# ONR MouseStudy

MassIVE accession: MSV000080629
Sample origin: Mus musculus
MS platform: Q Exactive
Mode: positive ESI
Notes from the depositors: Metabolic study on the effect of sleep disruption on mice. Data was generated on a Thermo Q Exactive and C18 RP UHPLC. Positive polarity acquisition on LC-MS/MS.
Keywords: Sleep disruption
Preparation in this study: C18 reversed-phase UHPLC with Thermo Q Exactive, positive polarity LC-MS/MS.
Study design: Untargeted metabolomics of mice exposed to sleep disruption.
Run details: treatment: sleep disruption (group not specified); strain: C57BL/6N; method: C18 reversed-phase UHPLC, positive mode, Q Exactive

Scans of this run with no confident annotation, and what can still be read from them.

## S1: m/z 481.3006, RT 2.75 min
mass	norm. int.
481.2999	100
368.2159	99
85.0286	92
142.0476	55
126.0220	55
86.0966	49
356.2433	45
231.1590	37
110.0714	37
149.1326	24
C22H42N4NaO6+; most likely C22H42N4O6 as [M+Na]+. No structure assigned. This ion alone may not settle the call.
Peak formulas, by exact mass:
  481.2999 C22H42N4NaO6+ precursor
  356.2433 C19H34NO5+
  149.1326 C11H17+
  142.0476 C4H9NNaO3+
  110.0714 C5H8N3+
  86.0966 C5H12N+
  85.0286 C4H5O2+

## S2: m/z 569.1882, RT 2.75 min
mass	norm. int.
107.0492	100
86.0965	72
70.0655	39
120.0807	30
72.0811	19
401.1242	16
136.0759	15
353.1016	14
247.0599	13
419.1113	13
Low-mass fragments fit 120.0807 C8H10N+, 86.0965 C5H12N+, 72.0811 C4H10N+, 70.0655 C4H8N+. Commonly read as 120.0807 (phenylalanine immonium), 86.0965 (leucine or isoleucine immonium), 70.0655 (proline immonium), though other structures fit.

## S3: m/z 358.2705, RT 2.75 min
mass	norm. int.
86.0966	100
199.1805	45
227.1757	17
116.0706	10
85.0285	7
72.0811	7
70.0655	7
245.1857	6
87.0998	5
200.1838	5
C18H36N3O4+; most likely C18H35N3O4 as [M+H]+. No structure assigned.
Possible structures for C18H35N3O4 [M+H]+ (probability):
  Leu-leu-leu, CC(C)CC(N)C(=O)NC(CC(C)C)C(=O)NC(CC(C)C)C(=O)O: 0.15
  Ile-Ile-Ile, CCC(C)C(N)C(=O)NC(C(=O)NC(C(=O)O)C(C)CC)C(C)CC: 0.04
  other: 0.81
Peak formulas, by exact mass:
  245.1857 C12H25N2O3+
  227.1757 C12H23N2O2+
  199.1805 C11H23N2O+
  116.0706 C5H10NO2+
  86.0966 C5H12N+
  85.0285 C4H5O2+
  72.0811 C4H10N+
  70.0655 C4H8N+

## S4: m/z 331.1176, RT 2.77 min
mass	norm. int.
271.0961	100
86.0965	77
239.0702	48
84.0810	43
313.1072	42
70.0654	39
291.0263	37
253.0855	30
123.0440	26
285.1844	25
Mass differences fit H2O to 313.1072, C2H4O2 to 271.0961. Low-mass fragments fit 86.0965 C5H12N+, 84.0810 C5H10N+, 70.0654 C4H8N+. Commonly read as 86.0965 (leucine or isoleucine immonium), 84.0810 (lysine or pipecolate immonium), 70.0654 (proline immonium), though other structures fit.

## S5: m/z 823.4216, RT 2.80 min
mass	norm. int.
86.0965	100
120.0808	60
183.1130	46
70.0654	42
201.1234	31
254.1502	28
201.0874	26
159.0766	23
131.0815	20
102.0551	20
Ion formula probably C37H59N8O13+.
Peak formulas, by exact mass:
  254.1502 C12H20N3O3+
  201.1234 C9H17N2O3+
  183.1130 C9H15N2O2+
  159.0766 C6H11N2O3+
  131.0815 C5H11N2O2+
  120.0808 C8H10N+
  102.0551 C4H8NO2+
  86.0965 C5H12N+
  70.0654 C4H8N+

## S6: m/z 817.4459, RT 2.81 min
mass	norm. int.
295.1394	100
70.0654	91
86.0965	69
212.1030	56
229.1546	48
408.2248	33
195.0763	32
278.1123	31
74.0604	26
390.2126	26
Ion formula probably C39H61N8O11+.
Peak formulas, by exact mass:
  229.1546 C11H21N2O3+
  212.1030 C9H14N3O3+
  195.0763 C9H11N2O3+
  86.0965 C5H12N+
  74.0604 C3H8NO+
  70.0654 C4H8N+

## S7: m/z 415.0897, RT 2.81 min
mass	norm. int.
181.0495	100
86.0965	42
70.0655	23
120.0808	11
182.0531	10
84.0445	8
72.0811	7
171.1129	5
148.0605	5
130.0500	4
Low-mass fragments fit 120.0808 C8H10N+, 86.0965 C5H12N+, 84.0445 C4H6NO+, 72.0811 C4H10N+, 70.0655 C4H8N+. Commonly read as 86.0965 (leucine or isoleucine immonium), 70.0655 (proline immonium), though other structures fit.

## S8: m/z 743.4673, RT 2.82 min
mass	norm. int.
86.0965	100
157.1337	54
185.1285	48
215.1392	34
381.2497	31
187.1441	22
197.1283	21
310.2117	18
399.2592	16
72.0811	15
C34H63N8O10+; most likely C34H62N8O10 as [M+H]+. No structure assigned. Likely class: Carboxylic acids and derivatives.
Peak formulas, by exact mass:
  310.2117 C16H28N3O3+
  215.1392 C10H19N2O3+
  197.1283 C10H17N2O2+
  187.1441 C9H19N2O2+
  185.1285 C9H17N2O2+
  157.1337 C8H17N2O+
  86.0965 C5H12N+
  72.0811 C4H10N+

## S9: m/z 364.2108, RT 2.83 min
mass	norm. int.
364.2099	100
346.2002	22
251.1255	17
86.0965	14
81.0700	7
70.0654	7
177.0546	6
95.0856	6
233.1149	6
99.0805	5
C18H31NNaO5+; most likely C18H31NO5 as [M+Na]+. No structure assigned. A better scan would help confirm this.
Peak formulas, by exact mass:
  364.2099 C18H31NNaO5+ precursor
  346.2002 C18H29NNaO4+
  251.1255 C12H20NaO4+
  233.1149 C12H18NaO3+
  177.0546 C10H9O3+
  99.0805 C6H11O+
  95.0856 C7H11+
  86.0965 C5H12N+
  81.0700 C6H9+
  70.0654 C4H8N+

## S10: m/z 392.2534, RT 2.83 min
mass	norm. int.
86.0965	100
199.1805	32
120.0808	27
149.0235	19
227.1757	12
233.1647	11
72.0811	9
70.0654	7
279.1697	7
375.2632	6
[M+H]+ of C21H33N3O4; a weak lead is Leu-Phe-Ile, CCC(C)C(NC(=O)C(Cc1ccccc1)NC(=O)C(N)CC(C)C)C(=O)O or something close to it.
Possible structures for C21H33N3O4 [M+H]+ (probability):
  Ile-Phe-Ile, CCC(C)C(N)C(=O)NC(Cc1ccccc1)C(=O)NC(C(=O)O)C(C)CC: 0.09
  Leu-Phe-Ile, CCC(C)C(NC(=O)C(Cc1ccccc1)NC(=O)C(N)CC(C)C)C(=O)O: 0.07
  Leu-Phe-Leu, CC(C)CC(N)C(=O)NC(Cc1ccccc1)C(=O)NC(CC(C)C)C(=O)O: 0.05
  Ile-Phe-Leu, CCC(C)C(N)C(=O)NC(Cc1ccccc1)C(=O)NC(CC(C)C)C(=O)O: 0.03
  other: 0.76
Peak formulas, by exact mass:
  279.1697 C15H23N2O3+
  233.1647 C14H21N2O+
  227.1757 C12H23N2O2+
  199.1805 C11H23N2O+
  149.0235 C8H5O3+
  120.0808 C8H10N+
  86.0965 C5H12N+
  72.0811 C4H10N+
  70.0654 C4H8N+

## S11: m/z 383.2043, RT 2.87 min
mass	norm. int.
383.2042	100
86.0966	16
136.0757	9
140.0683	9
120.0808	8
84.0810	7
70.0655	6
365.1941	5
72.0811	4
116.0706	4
Mass differences fit H2O to 365.1941. Low-mass fragments fit 120.0808 C8H10N+, 116.0706 C5H10NO2+, 86.0966 C5H12N+, 84.0810 C5H10N+, 72.0811 C4H10N+, 70.0655 C4H8N+. Commonly read as 120.0808 (phenylalanine immonium), 86.0966 (leucine or isoleucine immonium), 84.0810 (lysine or pipecolate immonium), though other structures fit.

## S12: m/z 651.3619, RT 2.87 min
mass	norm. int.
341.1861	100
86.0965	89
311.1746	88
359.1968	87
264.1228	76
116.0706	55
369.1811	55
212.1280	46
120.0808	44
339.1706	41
Ion formula probably C32H51N4O10+.
Peak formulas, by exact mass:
  369.1811 C21H25N2O4+
  359.1968 C20H27N2O4+
  341.1861 C20H25N2O3+
  339.1706 C20H23N2O3+
  311.1746 C19H23N2O2+
  264.1228 C14H18NO4+
  212.1280 C11H18NO3+
  120.0808 C8H10N+
  116.0706 C5H10NO2+
  86.0965 C5H12N+

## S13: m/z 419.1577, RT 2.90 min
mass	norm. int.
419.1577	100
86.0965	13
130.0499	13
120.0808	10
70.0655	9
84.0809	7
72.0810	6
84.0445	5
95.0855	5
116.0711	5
Tentatively O=C(C=Cc1ccc(O)cc1)NCCCCNC(=O)C=Cc1ccc(O)c(O)c1 (C22H24N2O5, [M+Na]+). This ion alone may not settle the call.
Peak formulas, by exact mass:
  419.1577 C22H24N2NaO5+ precursor
  130.0499 C5H8NO3+
  120.0808 C8H10N+
  116.0711 C5H10NO2+
  95.0855 C7H11+
  86.0965 C5H12N+
  84.0809 C5H10N+
  84.0445 C4H6NO+
  72.0810 C4H10N+
  70.0655 C4H8N+

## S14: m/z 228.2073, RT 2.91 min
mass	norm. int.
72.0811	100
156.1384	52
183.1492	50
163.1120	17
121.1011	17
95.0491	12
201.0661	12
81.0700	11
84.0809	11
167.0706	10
The ion is C12H26N3O+. A better scan would help confirm this.
Peak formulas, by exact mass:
  183.1492 C10H19N2O+
  156.1384 C9H18NO+
  121.1011 C9H13+
  95.0491 C6H7O+
  84.0809 C5H10N+
  81.0700 C6H9+
  72.0811 C4H10N+

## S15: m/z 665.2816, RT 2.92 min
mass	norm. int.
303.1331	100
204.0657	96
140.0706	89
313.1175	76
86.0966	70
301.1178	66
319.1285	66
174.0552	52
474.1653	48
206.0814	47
C34H41N4O10+; most likely C34H40N4O10 as [M+H]+. No structure assigned.
Peak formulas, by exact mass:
  474.1653 C26H24N3O6+
  319.1285 C16H19N2O5+
  313.1175 C17H17N2O4+
  303.1331 C16H19N2O4+
  301.1178 C16H17N2O4+
  206.0814 C11H12NO3+
  204.0657 C11H10NO3+
  174.0552 C10H8NO2+
  140.0706 C7H10NO2+
  86.0966 C5H12N+

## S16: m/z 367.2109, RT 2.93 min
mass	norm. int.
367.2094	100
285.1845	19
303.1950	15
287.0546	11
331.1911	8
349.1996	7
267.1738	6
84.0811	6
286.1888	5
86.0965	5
Mass differences fit H2O to 349.1996, 2 H2O to 331.1911, CH2O2 + H2O to 303.1950. Low-mass fragments fit 86.0965 C5H12N+, 84.0811 C5H10N+. Commonly read as 86.0965 (leucine or isoleucine immonium), 84.0811 (lysine or pipecolate immonium), though other structures fit.

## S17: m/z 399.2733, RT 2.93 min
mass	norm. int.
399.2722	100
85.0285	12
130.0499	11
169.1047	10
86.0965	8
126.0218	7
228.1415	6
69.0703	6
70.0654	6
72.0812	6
Low-mass fragments fit 130.0499 C5H8NO3+, 86.0965 C5H12N+, 85.0285 C4H5O2+, 72.0812 C4H10N+, 70.0654 C4H8N+, 69.0703 C5H9+. Commonly read as 86.0965 (leucine or isoleucine immonium), 70.0654 (proline immonium), though other structures fit.

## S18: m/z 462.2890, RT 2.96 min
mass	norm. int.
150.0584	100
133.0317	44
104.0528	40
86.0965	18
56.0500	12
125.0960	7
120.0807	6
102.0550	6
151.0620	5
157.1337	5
Ion formula probably C23H44NO6S+. A better scan would help confirm this.
Peak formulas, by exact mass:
  150.0584 C5H12NO2S+
  133.0317 C5H9O2S+
  125.0960 C8H13O+
  120.0807 C8H10N+
  104.0528 C4H10NS+
  102.0550 C4H8NO2+
  86.0965 C5H12N+
  56.0500 C3H6N+

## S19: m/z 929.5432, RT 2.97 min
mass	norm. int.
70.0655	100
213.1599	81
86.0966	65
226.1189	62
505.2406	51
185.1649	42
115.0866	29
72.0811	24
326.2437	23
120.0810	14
Low-mass fragments fit 120.0810 C8H10N+, 115.0866 C5H11N2O+, 86.0966 C5H12N+, 72.0811 C4H10N+, 70.0655 C4H8N+. Commonly read as 86.0966 (leucine or isoleucine immonium), 70.0655 (proline immonium), though other structures fit.

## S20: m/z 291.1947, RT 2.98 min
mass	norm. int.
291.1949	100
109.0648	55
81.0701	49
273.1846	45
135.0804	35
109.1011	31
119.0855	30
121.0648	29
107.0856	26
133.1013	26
Mass differences fit H2O to 273.1846. Low-mass fragments fit 133.1013 C10H13+, 119.0855 C9H11+, 109.1011 C8H13+, 107.0856 C8H11+, 81.0701 C6H9+.

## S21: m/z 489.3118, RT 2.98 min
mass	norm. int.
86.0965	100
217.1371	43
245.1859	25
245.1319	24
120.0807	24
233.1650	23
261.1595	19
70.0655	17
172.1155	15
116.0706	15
Low-mass fragments fit 120.0807 C8H10N+, 116.0706 C5H10NO2+, 86.0965 C5H12N+, 70.0655 C4H8N+. Commonly read as 120.0807 (phenylalanine immonium), 86.0965 (leucine or isoleucine immonium), 70.0655 (proline immonium), though other structures fit.

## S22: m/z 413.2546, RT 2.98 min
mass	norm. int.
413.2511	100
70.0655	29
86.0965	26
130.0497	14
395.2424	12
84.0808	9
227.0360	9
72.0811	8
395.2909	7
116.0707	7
Candidate ion formulas, none certain: C23H33N4O3+, score 0.62. The first would be C23H32N4O3 as [M+H]+. Assuming C23H33N4O3+: fragment formulas: 395.2424 C23H31N4O2+, 130.0497 C5H8NO3+, 116.0707 C5H10NO2+, 86.0965 C5H12N+, 84.0808 C5H10N+, 72.0811 C4H10N+, 70.0655 C4H8N+.

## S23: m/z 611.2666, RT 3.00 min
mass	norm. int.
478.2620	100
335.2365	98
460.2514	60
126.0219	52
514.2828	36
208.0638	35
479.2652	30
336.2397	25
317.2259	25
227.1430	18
C26H47N2O10S2+; most likely C26H43NO10S2 as [M+NH4]+. No structure assigned.
Peak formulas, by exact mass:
  514.2828 C26H44NO7S+
  478.2620 C22H40NO10+
  460.2514 C22H38NO9+
  227.1430 C16H19O+
  208.0638 C7H14NO4S+
  126.0219 C2H8NO3S+

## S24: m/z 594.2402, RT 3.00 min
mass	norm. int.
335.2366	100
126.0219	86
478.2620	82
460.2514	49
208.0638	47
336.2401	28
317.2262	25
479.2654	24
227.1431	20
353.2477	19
C26H44NO10S2+; most likely C26H43NO10S2 as [M+H]+. No structure assigned. Likely class: Steroids and steroid derivatives.
Possible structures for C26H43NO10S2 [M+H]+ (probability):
  CC(CCC(=O)NCCS(=O)(=O)O)C1CCC2C3C(OS(=O)(=O)O)CC4CC(=O)CCC4(C)C3CC(O)C12C (in silico): 0.10
  CC(CCC(=O)NCCS(=O)(=O)O)C1CCC2C3C(=O)CC4CC(OS(=O)(=O)O)CCC4(C)C3CC(O)C12C (in silico): 0.04
  CC(CCC(=O)NCCS(=O)(=O)O)C1CCC2C3C(O)CC4CC(=O)CCC4(C)C3CC(OS(=O)(=O)O)C12C (in silico): 0.03
  other: 0.83
Peak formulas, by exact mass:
  478.2620 C22H40NO10+
  460.2514 C22H38NO9+
  353.2477 C24H33O2+
  335.2366 C24H31O+
  317.2262 C24H29+
  227.1431 C16H19O+
  208.0638 C7H14NO4S+
  126.0219 C2H8NO3S+

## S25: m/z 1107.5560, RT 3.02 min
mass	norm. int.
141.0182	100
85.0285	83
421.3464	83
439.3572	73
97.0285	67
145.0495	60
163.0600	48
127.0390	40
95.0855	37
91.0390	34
Low-mass fragments fit 95.0855 C7H11+, 91.0390 C3H7O3+, 85.0285 C4H5O2+.

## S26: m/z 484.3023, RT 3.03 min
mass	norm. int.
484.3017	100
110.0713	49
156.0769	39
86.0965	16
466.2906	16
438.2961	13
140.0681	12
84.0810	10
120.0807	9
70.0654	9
C24H42N3O7+; most likely C24H41N3O7 as [M+H]+. No structure assigned. Likely class: Carboxylic acids and derivatives. A better scan would help confirm this.
Peak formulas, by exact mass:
  484.3017 C24H42N3O7+ precursor
  466.2906 C24H40N3O6+
  438.2961 C23H40N3O5+
  156.0769 C6H10N3O2+
  120.0807 C8H10N+
  110.0713 C5H8N3+
  86.0965 C5H12N+
  84.0810 C5H10N+
  70.0654 C4H8N+

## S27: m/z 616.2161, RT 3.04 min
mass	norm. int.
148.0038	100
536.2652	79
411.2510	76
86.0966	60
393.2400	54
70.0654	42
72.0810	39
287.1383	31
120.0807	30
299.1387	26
Low-mass fragments fit 120.0807 C8H10N+, 86.0966 C5H12N+, 72.0810 C4H10N+, 70.0654 C4H8N+. Commonly read as 120.0807 (phenylalanine immonium), 86.0966 (leucine or isoleucine immonium), 70.0654 (proline immonium), though other structures fit.

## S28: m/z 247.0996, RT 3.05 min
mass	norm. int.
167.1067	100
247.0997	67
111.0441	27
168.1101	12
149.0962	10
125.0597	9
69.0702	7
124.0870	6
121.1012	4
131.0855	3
Ion formula probably C11H19O4S+.
Peak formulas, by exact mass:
  247.0997 C11H19O4S+ precursor
  167.1067 C10H15O2+
  149.0962 C10H13O+
  125.0597 C7H9O2+
  111.0441 C6H7O2+
  69.0702 C5H9+

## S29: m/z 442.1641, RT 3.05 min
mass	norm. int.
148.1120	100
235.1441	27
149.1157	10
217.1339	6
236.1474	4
Candidate ion formulas, none certain: C19H28N3O7S+, score 0.30. Low-mass fragments fit 148.1120 C10H14N+.

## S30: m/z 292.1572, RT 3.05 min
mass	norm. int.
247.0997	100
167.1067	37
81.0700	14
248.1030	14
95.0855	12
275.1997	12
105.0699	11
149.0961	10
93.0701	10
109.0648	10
Candidate ion formulas, none certain: C13H26NO4S+, score 0.83. The first would be C13H25NO4S as [M+H]+. Assuming C13H26NO4S+: assigned ions: 247.0997 C11H19O4S+, 167.1067 C10H15O2+, 149.0961 C10H13O+, 109.0648 C7H9O+, 105.0699 C8H9+, 95.0855 C7H11+, 93.0701 C7H9+, 81.0700 C6H9+. Mass differences fit C2H7N to 247.0997.

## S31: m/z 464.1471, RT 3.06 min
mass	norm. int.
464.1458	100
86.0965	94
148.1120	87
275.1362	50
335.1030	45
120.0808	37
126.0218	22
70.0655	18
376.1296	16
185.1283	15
Ion formula probably C24H27KNO6+. This ion alone may not settle the call.
Peak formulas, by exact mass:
  464.1458 C24H27KNO6+ precursor
  376.1296 C21H23KNO3+
  335.1030 C19H20KO3+
  148.1120 C10H14N+
  120.0808 C8H10N+
  86.0965 C5H12N+
  70.0655 C4H8N+

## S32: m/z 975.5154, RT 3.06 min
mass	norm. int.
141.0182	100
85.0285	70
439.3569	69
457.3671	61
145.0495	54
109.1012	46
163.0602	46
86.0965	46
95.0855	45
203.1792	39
Low-mass fragments fit 109.1012 C8H13+, 95.0855 C7H11+, 86.0965 C5H12N+, 85.0285 C4H5O2+. Commonly read as 86.0965 (leucine or isoleucine immonium), though other structures fit.

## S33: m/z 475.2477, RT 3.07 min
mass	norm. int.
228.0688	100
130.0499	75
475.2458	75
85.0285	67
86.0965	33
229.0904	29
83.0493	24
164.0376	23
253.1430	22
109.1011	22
Ion formula probably C22H39N2O7S+.
Peak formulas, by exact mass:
  475.2458 C22H39N2O7S+ precursor
  253.1430 C14H21O4+
  229.0904 C11H17O3S+
  228.0688 C10H14NO3S+
  164.0376 C5H10NO3S+
  130.0499 C5H8NO3+
  109.1011 C8H13+
  86.0965 C5H12N+
  85.0285 C4H5O2+
  83.0493 C5H7O+

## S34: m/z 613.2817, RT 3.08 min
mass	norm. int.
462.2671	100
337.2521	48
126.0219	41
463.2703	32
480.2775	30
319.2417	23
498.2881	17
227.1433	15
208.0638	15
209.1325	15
[M+NH4]+ of C26H45NO10S2; a weak lead is 3-Sulfocholyltaurine, CC(CCC(=O)NCCS(=O)(=O)O)C1CCC2C3C(O)CC4CC(OS(=O)(=O)O)CCC4(C)C3CC(O)C12C or something close to it.
Possible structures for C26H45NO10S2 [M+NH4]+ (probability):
  3-Sulfocholyltaurine, CC(CCC(=O)NCCS(=O)(=O)O)C1CCC2C3C(O)CC4CC(OS(=O)(=O)O)CCC4(C)C3CC(O)C12C: 0.28
  CC(CCC(=O)NCCS(=O)(=O)O)C1CCC2C3C(OS(=O)(=O)O)CC4CC(O)CCC4(C)C3CC(O)C12C: 0.14
  CC(CCC(=O)NCCS(=O)(=O)O)C1CCC2C3C(O)CC4CC(O)CCC4(C)C3CC(OS(=O)(=O)O)C12C (in silico): 0.03
  other: 0.55
Peak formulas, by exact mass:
  480.2775 C22H42NO10+
  462.2671 C22H40NO9+
  227.1433 C16H19O+
  208.0638 C7H14NO4S+
  126.0219 C2H8NO3S+
